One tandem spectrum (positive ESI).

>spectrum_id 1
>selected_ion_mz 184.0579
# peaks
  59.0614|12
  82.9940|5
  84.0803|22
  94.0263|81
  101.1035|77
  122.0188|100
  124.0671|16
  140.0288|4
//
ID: Fragments with one fitting formula: 84.0803 C5H10N+. Possible markers: 84.0803 (lysine or pipecolate immonium). tR 0.4 min.

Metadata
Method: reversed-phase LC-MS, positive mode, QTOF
Run type: standard
Material: lipid standards
Data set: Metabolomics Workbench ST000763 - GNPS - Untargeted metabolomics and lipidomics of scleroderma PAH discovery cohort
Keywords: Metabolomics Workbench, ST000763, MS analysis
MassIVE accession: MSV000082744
